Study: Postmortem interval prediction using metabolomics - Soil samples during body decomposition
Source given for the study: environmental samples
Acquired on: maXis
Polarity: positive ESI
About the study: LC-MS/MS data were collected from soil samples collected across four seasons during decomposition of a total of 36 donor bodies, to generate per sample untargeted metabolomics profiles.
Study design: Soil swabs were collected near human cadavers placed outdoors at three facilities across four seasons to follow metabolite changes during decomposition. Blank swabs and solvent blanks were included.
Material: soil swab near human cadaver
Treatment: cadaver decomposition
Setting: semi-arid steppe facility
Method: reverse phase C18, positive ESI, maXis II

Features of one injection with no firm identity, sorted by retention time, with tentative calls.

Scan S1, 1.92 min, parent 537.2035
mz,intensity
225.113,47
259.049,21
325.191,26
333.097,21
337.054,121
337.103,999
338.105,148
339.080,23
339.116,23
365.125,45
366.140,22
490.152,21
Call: Candidate ion formulas, none certain: C20H33N4O13+, score 0.11.

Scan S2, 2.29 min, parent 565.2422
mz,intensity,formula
167.067,41,C7H12NaO3+
168.059,22,
208.047,24,
217.093,42,
231.106,32,
240.014,21,
251.124,999,C12H20NaO4+
252.126,117,
253.047,21,
253.139,32,
267.120,32,
280.070,21,
285.053,24,
326.079,21,
337.106,204,
338.090,35,
339.114,29,
365.141,40,C22H21O5+
366.104,22,
385.130,27,
563.100,20,
563.203,20,
Call: Tentative composition C30H38NaO9+. Estimated probability 0.57.

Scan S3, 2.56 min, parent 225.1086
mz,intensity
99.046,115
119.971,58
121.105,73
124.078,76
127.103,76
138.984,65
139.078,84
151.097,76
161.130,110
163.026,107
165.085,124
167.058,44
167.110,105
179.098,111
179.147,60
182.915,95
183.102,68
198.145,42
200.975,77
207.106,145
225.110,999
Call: Tentative composition C12H17O4+. The call may need more than this one scan.

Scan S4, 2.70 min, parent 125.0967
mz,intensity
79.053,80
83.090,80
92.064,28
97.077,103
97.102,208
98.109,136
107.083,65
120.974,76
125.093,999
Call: Precursor loses CO to 97.102. By mass alone: 97.102 C7H13+, 97.077 C5H9N2+.

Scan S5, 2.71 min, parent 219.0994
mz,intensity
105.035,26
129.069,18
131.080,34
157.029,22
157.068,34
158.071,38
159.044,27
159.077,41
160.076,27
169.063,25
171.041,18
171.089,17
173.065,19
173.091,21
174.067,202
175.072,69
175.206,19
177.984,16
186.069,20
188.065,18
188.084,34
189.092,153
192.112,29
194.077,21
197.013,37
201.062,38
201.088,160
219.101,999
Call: Tentative composition C13H15O3+.

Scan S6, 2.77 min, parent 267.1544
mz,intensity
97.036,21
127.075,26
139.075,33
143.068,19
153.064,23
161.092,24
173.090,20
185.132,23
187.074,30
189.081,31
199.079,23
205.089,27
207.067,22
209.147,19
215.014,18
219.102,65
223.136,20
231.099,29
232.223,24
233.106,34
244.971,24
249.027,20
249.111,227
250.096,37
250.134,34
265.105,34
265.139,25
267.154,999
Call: Tentative composition C13H24NaO4+. A better scan would help confirm this.

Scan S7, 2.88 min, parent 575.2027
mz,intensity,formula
181.046,48,C7H10NaO4+
216.056,70,
219.019,50,
237.012,51,
261.024,47,
261.058,59,
261.106,260,
265.131,127,C11H21O7+
275.078,50,C11H15O8+
279.128,47,
308.077,63,
313.101,46,
315.129,49,C11H23O10+
337.107,575,
338.105,49,
339.135,56,C24H19O2+
343.139,73,
357.048,52,C14H13O11+
365.051,75,
365.088,143,
365.135,999,C20H22NaO5+
366.120,90,
366.145,68,
375.072,51,
388.093,67,
445.159,46,
486.311,50,
519.141,71,C23H28NaO12+ (loss of C4H8)
Call: Tentative composition C27H36NaO12+. A better scan would help confirm this. Estimated probability 0.54.

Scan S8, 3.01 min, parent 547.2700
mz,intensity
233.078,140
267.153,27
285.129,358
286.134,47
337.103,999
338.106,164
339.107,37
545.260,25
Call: Composition C24H44NaO12+; not identified further. This ion alone may not settle the call. Some main peaks are unassigned, so the spectrum may be mixed.

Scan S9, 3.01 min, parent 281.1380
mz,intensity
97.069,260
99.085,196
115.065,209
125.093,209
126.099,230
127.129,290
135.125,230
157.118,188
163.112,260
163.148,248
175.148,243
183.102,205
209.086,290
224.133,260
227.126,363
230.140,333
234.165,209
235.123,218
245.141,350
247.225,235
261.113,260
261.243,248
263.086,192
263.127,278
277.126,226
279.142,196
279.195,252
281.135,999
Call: Tentative composition C15H21O5+. Some main peaks are unassigned, so the spectrum may be mixed.

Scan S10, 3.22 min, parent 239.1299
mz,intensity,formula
105.033,503,C7H5O+
106.040,107,
109.068,172,
117.091,340,C6H13O2+
119.089,52,
124.124,217,
139.114,178,
159.079,289,C11H11O+ (loss of C2H8O3)
163.076,999,C10H11O2+ (loss of C3H8O2)
164.083,133,
168.068,185,
217.065,211,
221.113,185,
227.007,97,
233.065,221,
239.130,143,precursor
Call: Ion C13H19O4+, likely [M+H]+ of C13H18O4; structure open. A better scan would help confirm this. Estimated probability 0.75.
Possible structures for C13H18O4 [M+H]+ (probability): 1-(2-hydroxypropoxy)propan-2-yl benzoate, CC(O)COCC(C)OC(=O)c1ccccc1: 26%; 3-(3-hydroxypropoxy)propyl benzoate, O=C(OCCCOCCCO)c1ccccc1: 9%; 2-(2-hydroxypropoxy)propyl benzoate, CC(O)COC(C)COC(=O)c1ccccc1: 4%; 1-(1-hydroxypropan-2-yloxy)propan-2-yl benzoate, CC(CO)OCC(C)OC(=O)c1ccccc1: 4%; other: 57%

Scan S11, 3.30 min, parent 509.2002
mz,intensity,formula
181.050,999,C9H9O4+
182.051,93,
191.107,28,
198.971,29,
199.062,159,C9H11O5+
211.013,32,
211.096,39,
233.071,34,
267.149,39,
281.050,35,
295.148,61,C23H19+
296.097,29,
297.164,34,
314.030,30,
325.092,70,C15H17O8+
335.140,44,
337.085,123,
338.122,38,
343.039,34,
343.103,185,C15H19O9+
344.092,53,
351.093,28,
406.105,30,
471.278,31,
475.250,35,
491.292,33,
507.176,51,
507.278,50,
Call: Tentative composition C25H33O11+. Estimated probability 0.57.

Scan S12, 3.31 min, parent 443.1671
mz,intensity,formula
233.030,117,C8H9O8+
233.077,999,C11H14NaO4+
234.023,23,
234.079,107,
386.232,21,
407.252,23,
441.207,24,
Call: Tentative composition C22H28NaO8+. A better scan would help confirm this. Estimated probability 0.86.

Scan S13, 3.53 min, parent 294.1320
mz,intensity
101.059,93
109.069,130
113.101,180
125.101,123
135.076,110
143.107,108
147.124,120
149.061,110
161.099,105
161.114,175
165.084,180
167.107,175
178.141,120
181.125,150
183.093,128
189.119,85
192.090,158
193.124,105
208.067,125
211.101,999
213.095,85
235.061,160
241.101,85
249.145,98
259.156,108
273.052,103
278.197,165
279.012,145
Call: Precursor loses C3H9N to 235.061. By mass alone: 147.124 C5H15N4O+.

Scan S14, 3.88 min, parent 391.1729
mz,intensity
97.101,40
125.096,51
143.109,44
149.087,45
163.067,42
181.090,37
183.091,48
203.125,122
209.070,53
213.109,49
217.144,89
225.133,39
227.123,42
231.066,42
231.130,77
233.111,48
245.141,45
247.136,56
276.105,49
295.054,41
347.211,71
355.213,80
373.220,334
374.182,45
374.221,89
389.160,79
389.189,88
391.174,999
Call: By mass alone: 97.101 C7H13+.

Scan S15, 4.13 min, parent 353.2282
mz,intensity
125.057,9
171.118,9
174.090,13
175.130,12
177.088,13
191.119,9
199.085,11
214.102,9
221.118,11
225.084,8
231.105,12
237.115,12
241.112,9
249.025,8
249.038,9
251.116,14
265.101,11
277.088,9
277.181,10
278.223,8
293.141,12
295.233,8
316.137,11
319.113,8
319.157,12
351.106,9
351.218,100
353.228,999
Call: Tentative composition C18H34NaO5+. The call may need more than this one scan.

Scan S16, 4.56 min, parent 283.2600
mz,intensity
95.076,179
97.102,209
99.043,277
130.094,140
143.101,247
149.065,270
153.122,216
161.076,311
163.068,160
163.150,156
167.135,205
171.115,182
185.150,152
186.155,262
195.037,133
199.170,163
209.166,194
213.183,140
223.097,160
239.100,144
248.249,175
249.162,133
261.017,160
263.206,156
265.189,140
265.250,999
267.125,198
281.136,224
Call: Tentative composition C18H35O2+. A better scan would help confirm this. Some main peaks are unassigned, so the spectrum may be mixed.

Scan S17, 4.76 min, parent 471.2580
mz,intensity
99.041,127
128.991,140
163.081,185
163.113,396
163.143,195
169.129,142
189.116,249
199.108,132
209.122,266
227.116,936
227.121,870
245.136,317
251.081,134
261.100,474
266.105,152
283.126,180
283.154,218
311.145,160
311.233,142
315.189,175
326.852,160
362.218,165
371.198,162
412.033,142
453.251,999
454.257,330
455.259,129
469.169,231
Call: Precursor loses H2O to 453.251. By mass alone: 163.143 C7H19N2O2+.

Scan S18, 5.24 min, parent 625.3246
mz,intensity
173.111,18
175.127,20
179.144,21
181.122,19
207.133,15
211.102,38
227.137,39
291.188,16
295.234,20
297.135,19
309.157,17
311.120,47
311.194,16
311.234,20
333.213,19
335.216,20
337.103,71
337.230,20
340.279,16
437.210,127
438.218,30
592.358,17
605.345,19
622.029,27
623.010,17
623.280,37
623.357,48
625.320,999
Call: Tentative composition C30H50NaO12+. This ion alone may not settle the call.

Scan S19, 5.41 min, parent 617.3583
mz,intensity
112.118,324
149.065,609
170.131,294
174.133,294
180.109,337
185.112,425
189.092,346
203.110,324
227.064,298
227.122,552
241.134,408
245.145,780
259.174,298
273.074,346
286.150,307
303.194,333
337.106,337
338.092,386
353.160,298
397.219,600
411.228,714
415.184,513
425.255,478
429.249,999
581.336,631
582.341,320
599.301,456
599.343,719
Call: Precursor loses 2 H2O to 581.336.
